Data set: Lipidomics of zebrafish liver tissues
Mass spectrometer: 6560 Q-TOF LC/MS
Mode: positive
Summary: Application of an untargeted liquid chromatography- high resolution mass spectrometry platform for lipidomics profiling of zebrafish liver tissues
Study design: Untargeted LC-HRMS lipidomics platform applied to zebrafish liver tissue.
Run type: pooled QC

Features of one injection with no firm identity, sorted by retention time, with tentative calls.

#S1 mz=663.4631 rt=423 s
337.2760 137
341.3073 329
342.3072 209
367.3220 156
495.2650 376 C30H40O4P+ (C12H24 lost)
551.3250 999 C34H48O4P+ (C8H16 lost)
607.3917 437 C38H56O4P+ (C4H8 lost)
608.3960 263 C38H57O4P+•
629.5406 217
663.4573 363 precursor
Annotation?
Ion formula probably C42H64O4P+. (p = 0.74).
Structure candidates for C42H63O4P [M+H]+, most likely first: Tris(2,4-di-tert-butylphenyl)phosphate, CC(C)(C)c1ccc(OP(=O)(Oc2ccc(C(C)(C)C)cc2C(C)(C)C)Oc2ccc(C(C)(C)C)cc2C(C)(C)C)c(C(C)(C)C)c1, p=0.13; not listed, p=0.87

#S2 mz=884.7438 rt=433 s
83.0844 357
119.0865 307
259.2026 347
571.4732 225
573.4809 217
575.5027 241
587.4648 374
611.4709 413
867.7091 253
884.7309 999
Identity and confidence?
Losses from the precursor: NH3 to 867.7091. Low-mass fragments fit 119.0865 C9H11+, 83.0844 C6H11+.

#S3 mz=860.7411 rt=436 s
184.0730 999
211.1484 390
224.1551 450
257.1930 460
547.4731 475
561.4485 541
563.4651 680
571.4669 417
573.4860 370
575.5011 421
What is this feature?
Unknown.
